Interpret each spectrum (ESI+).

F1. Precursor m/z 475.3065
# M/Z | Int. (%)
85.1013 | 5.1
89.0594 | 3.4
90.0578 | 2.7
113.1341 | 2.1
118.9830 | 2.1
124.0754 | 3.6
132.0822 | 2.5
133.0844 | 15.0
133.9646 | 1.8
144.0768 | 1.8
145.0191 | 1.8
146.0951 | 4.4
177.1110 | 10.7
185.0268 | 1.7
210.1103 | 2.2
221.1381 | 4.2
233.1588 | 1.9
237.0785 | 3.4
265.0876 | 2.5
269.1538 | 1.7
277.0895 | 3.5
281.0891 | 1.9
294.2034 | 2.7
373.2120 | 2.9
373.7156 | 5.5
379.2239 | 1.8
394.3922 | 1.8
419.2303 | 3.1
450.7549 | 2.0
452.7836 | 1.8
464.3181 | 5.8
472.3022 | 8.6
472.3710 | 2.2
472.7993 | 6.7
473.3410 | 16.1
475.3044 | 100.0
Fragments with one fitting formula: 124.0754 C7H10NO+, 89.0594 C4H9O2+, 85.1013 C6H13+. Possible markers: 89.0594 (polyethylene glycol unit). Retention 6.3 min.

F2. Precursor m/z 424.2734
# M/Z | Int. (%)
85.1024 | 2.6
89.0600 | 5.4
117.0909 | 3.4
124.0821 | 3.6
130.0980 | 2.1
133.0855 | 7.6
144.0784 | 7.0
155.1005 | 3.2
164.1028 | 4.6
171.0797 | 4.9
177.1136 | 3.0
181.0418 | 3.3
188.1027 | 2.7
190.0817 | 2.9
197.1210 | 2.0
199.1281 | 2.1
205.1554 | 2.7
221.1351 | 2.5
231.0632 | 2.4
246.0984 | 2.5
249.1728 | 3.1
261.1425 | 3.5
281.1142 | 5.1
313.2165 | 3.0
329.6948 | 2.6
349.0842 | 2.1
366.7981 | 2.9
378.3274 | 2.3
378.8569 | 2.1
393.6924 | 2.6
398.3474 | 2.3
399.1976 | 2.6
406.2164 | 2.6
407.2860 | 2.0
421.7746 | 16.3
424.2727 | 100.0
Fragments with one fitting formula: 133.0855 C6H13O3+, 117.0909 C6H13O2+, 89.0600 C4H9O2+. Possible markers: 133.0855 (polyethylene glycol unit), 89.0600 (polyethylene glycol unit). Retention 6.4 min.

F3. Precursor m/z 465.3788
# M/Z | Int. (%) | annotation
85.1007 | 16.7 | C6H13+
89.0595 | 62.1 | 
97.0992 | 4.1 | 
111.1193 | 6.1 | 
113.1031 | 4.1 | 
113.1310 | 15.4 | 
127.1486 | 16.4 | C9H19+
130.0843 | 3.8 | 
131.0714 | 4.8 | 
133.0854 | 54.6 | 
141.1743 | 5.7 | 
144.0783 | 5.1 | 
151.0996 | 5.4 | 
161.1252 | 4.3 | 
166.0945 | 5.4 | 
177.1122 | 41.9 | 
178.1126 | 6.8 | 
183.2105 | 7.5 | C13H27+
184.2089 | 4.0 | 
195.1221 | 12.6 | C8H19O5+
201.0880 | 3.8 | 
203.1479 | 6.4 | 
219.0100 | 5.1 | 
221.1451 | 4.9 | 
276.1495 | 5.7 | 
283.1733 | 100.0 | 
284.1952 | 10.0 | 
285.1817 | 6.4 | 
315.2771 | 4.9 | 
315.2973 | 5.9 | 
316.2858 | 4.8 | 
377.3224 | 6.7 | 
398.1920 | 4.5 | 
421.0650 | 5.6 | 
439.7547 | 5.3 | 
465.3792 | 67.3 | precursor
Ion C25H53O7+, likely [M+H]+ of C25H52O7; structure open. Retention 6.6 min.
Chance of each structure for C25H52O7 [M+H]+: 34% CCCCCCCCCCCCCOCCOCCOCCOCCOCCOCCO | 13% CC(C)CCCCCCCCCCOCCOCCOCCOCCOCCOCCO | 53% something else

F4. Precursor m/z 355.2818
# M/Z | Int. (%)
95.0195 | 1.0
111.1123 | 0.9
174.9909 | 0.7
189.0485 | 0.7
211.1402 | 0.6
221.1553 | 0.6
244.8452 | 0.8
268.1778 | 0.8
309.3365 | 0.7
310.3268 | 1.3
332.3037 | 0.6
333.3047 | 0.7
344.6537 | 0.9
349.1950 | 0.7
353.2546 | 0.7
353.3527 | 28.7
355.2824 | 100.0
Composition C19H40NaO4+; not identified further. This ion alone may not settle the call. Retention 6.6 min.

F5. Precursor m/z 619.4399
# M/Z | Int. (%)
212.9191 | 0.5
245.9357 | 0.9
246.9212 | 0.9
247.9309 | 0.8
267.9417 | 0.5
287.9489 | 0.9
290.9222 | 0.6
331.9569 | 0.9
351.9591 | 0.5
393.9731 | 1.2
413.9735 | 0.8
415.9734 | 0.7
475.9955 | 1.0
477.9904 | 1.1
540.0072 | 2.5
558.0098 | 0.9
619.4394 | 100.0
Composition C31H64NaO10+; not identified further. This ion alone may not settle the call. Retention 6.5 min.

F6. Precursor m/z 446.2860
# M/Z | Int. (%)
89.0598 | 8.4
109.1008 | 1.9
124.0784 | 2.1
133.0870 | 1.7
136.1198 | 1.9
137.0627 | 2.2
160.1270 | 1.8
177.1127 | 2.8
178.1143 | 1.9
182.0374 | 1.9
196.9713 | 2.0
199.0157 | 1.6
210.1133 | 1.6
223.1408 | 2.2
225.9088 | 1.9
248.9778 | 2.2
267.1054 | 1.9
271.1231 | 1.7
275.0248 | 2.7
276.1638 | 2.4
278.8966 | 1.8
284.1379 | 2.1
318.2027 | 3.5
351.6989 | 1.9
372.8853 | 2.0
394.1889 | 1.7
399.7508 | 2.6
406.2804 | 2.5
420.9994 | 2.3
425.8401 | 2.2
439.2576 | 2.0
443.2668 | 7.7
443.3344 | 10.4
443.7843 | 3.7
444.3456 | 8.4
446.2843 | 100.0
Fragments with one fitting formula: 109.1008 C8H13+, 89.0598 C4H9O2+. Possible markers: 89.0598 (polyethylene glycol unit). Retention 6.4 min.

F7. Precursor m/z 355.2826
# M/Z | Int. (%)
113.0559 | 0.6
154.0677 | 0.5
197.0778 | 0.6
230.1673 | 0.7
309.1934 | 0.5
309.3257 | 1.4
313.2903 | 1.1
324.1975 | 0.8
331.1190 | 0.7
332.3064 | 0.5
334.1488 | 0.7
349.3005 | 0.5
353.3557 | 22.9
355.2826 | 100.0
Best ion formula, uncertain: C21H39O4+. A better scan would help confirm this. Retention 6.6 min.

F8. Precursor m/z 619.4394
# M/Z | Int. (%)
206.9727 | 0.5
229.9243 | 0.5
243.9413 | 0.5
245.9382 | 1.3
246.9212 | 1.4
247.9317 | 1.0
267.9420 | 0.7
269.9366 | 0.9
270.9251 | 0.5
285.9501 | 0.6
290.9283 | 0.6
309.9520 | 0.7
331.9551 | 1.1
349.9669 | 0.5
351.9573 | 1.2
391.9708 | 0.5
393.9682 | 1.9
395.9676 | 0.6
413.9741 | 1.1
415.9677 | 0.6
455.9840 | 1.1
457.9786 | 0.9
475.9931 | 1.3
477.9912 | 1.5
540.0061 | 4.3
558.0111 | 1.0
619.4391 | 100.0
Best ion formula, uncertain: C31H64NaO10+. This ion alone may not settle the call. Retention 6.5 min.

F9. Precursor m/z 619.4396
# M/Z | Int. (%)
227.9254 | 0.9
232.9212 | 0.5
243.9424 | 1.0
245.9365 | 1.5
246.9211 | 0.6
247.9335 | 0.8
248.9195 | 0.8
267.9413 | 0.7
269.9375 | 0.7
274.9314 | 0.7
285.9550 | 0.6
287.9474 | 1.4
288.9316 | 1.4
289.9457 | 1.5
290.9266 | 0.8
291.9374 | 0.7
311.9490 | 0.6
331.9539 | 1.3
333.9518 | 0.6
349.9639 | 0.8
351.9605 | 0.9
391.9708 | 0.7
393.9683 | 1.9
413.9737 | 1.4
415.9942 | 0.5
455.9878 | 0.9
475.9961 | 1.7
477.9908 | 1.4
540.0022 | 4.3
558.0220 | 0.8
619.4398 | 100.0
Best ion formula, uncertain: C31H64NaO10+. This ion alone may not settle the call. Retention 6.5 min.

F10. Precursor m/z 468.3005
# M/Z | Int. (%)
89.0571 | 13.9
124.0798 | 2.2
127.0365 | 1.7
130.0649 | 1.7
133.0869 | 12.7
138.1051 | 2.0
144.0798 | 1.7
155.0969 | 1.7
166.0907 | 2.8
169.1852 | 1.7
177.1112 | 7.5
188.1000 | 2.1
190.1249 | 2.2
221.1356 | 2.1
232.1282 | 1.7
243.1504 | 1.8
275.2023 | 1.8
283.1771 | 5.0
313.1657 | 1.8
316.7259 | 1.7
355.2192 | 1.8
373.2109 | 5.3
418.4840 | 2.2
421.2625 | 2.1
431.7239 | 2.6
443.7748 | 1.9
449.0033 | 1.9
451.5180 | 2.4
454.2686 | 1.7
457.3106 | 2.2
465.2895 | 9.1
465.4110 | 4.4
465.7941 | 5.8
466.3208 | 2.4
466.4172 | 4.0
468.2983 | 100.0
Fragments with one fitting formula: 144.0798 C10H10N+, 130.0649 C9H8N+. Retention 6.3 min.

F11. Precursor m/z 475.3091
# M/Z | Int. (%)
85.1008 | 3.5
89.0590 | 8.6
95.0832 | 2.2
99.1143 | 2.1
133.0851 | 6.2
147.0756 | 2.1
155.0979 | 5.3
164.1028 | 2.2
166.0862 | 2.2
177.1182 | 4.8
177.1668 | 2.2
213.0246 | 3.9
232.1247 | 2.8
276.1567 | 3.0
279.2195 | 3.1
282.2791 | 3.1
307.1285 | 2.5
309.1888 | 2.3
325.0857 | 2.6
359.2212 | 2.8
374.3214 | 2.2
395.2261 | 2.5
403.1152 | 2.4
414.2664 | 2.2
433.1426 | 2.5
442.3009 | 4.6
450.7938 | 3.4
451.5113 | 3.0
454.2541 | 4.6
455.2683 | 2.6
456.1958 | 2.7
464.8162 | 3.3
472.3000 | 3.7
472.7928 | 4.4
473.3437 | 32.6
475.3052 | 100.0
Fragments with one fitting formula: 147.0756 C5H11N2O3+, 89.0590 C4H9O2+, 85.1008 C6H13+. Possible markers: 89.0590 (polyethylene glycol unit). Retention 6.3 min.

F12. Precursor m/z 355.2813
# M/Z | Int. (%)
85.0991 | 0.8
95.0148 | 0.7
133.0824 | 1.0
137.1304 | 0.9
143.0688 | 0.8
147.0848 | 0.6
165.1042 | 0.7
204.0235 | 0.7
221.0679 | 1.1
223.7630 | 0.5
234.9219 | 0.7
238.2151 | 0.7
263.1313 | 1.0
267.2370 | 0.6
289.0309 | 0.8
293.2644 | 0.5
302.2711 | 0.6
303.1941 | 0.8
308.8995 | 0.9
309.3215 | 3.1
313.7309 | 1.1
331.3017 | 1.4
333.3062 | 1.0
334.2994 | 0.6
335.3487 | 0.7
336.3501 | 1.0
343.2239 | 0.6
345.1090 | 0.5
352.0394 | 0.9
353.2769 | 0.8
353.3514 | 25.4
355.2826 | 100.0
Composition C19H40NaO4+; not identified further. This ion alone may not settle the call. Retention 6.6 min.

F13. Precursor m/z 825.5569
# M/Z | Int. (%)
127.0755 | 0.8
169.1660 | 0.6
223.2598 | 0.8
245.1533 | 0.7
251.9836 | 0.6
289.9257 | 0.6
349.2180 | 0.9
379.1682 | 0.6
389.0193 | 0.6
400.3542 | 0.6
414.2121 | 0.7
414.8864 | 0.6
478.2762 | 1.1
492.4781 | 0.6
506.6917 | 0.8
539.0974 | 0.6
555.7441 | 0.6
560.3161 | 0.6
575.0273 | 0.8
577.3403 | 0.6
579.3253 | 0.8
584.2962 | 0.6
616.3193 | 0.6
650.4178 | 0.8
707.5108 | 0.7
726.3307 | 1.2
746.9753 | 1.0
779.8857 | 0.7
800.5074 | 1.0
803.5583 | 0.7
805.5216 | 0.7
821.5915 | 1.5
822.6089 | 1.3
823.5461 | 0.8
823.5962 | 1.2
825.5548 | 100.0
Best ion formula, uncertain: C40H82NaO15+. This ion alone may not settle the call. Retention 6.4 min.

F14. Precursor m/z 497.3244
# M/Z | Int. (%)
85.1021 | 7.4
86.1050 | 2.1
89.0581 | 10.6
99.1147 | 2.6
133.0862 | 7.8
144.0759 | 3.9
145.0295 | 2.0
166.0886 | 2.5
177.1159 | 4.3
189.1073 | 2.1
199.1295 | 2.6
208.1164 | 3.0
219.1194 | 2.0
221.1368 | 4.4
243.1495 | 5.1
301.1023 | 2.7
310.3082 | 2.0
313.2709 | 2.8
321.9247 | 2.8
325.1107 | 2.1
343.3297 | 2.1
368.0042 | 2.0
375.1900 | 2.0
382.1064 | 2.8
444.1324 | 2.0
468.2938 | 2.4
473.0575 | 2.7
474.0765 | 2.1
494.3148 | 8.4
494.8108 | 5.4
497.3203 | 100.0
Fragments with one fitting formula: 144.0759 C5H10N3O2+, 133.0862 C6H13O3+. Possible markers: 133.0862 (polyethylene glycol unit). Retention 6.3 min.

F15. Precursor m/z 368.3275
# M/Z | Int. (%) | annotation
113.0705 | 73.8 | C5H9N2O+
114.0742 | 5.2 | 
130.0964 | 85.2 | C5H12N3O+
131.1002 | 4.3 | 
282.2816 | 5.0 | 
325.2807 | 1.8 | 
366.2933 | 3.2 | 
368.3282 | 100.0 | precursor
Best ion formula, uncertain: C21H42N3O2+. This ion alone may not settle the call. Retention 6.5 min.

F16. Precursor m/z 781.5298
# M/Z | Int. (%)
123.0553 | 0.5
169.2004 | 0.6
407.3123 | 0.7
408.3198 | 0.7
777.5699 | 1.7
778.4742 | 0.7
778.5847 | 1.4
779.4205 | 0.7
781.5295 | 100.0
Best ion formula, uncertain: C38H78NaO14+. This ion alone may not settle the call. Retention 6.4 min.
